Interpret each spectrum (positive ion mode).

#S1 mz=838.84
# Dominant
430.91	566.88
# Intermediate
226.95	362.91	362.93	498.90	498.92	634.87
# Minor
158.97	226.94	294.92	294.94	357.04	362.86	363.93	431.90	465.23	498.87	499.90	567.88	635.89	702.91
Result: Reads as salt cluster ion (C12H8O20F6Na11+). (p = 0.92). Retention time: 24 s.

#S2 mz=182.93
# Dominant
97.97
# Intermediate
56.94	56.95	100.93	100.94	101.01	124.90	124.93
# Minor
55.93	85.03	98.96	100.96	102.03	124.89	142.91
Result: Likely inorganic or metal-containing ion. (p = 0.80). Retention time: 60 s.

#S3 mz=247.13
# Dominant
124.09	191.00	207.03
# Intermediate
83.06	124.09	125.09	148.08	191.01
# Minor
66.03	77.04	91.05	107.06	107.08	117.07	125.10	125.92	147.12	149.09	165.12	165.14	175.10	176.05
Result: Likely siloxane background ion. (p = 0.95). Retention time: 712 s.

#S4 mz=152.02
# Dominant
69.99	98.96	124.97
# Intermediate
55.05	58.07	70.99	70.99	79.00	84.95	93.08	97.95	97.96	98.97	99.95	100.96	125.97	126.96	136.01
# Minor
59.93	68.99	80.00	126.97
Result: Likely inorganic or metal-containing ion. (p = 0.80). Retention time: 647 s.

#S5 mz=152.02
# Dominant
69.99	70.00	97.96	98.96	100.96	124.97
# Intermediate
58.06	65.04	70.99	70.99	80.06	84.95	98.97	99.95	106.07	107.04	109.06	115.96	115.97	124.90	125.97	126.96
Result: Likely inorganic or metal-containing ion. (p = 0.80). Retention time: 612 s.

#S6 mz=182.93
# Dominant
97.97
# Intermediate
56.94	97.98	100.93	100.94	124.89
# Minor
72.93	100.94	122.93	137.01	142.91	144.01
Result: Likely inorganic or metal-containing ion. (p = 0.80). Retention time: 94 s.

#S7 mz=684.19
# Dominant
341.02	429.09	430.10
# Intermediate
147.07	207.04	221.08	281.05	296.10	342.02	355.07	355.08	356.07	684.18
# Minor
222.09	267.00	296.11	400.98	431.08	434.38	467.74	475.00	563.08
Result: Likely siloxane background ion. (p = 0.95). Retention time: 862 s.

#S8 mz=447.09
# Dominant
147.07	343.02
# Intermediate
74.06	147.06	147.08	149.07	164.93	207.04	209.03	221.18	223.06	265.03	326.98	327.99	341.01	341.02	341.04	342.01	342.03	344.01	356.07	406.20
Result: Likely siloxane background ion. A better scan would help confirm this. (p = 0.93). Retention time: 658 s.

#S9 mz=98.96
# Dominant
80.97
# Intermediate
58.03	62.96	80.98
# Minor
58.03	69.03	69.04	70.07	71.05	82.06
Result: Likely inorganic or metal-containing ion. (p = 0.80). Retention time: 541 s.

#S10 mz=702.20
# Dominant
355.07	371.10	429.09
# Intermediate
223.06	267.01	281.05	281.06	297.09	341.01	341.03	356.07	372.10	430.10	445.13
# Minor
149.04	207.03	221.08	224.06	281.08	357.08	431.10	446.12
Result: Likely siloxane background ion. (p = 0.95). Retention time: 792 s.

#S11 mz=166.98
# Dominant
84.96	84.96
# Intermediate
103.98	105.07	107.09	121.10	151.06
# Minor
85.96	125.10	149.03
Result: Likely inorganic or metal-containing ion. A better scan would help confirm this. (p = 0.78). Retention time: 443 s.

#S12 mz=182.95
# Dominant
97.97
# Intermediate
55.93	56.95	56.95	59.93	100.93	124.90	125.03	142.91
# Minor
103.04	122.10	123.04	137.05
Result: Likely inorganic or metal-containing ion. (p = 0.80). Retention time: 144 s.

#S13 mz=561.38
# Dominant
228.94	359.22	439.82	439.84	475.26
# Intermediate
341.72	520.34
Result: Ion formula probably C31H54NaO7+. This ion alone may not settle the call. Retention time: 625 s.

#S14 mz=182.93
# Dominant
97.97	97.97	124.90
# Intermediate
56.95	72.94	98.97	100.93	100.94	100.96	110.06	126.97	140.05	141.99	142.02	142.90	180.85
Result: Likely inorganic or metal-containing ion. (p = 0.80). Retention time: 77 s.

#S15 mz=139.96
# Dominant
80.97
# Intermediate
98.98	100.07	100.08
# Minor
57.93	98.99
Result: Likely inorganic or metal-containing ion. (p = 0.80). Retention time: 546 s.

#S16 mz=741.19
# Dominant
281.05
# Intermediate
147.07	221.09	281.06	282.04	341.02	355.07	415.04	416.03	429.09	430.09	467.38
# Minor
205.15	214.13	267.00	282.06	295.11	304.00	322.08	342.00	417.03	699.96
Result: Likely siloxane background ion. A better scan would help confirm this. (p = 0.93). Retention time: 822 s.

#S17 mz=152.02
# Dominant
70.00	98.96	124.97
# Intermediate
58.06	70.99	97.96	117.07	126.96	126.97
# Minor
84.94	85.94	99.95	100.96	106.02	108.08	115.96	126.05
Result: Likely inorganic or metal-containing ion. (p = 0.80). Retention time: 718 s.

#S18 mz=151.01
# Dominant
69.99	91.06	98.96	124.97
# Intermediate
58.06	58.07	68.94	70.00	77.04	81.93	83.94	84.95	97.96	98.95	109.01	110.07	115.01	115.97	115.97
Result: Likely inorganic or metal-containing ion. (p = 0.80). Retention time: 610 s.

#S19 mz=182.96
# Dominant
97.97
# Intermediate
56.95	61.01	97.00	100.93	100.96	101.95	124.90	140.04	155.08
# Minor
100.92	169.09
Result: Likely inorganic or metal-containing ion. (p = 0.65). Retention time: 313 s.

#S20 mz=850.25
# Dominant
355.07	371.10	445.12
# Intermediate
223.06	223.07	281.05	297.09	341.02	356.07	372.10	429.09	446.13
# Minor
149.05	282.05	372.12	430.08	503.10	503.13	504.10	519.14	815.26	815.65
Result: Likely siloxane background ion. (p = 0.95). Retention time: 849 s.

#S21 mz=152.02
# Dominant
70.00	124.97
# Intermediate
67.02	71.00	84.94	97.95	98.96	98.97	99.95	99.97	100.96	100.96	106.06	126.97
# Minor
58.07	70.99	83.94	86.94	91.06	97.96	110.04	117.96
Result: Likely inorganic or metal-containing ion. (p = 0.80). Retention time: 698 s.

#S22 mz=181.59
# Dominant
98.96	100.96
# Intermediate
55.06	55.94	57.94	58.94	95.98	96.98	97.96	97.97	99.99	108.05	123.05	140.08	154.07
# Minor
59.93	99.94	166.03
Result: Likely inorganic or metal-containing ion. (p = 0.80). Retention time: 635 s.

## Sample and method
Run type: blank
Dataset: CoverCrop RootExudates LCMS/MS DDA
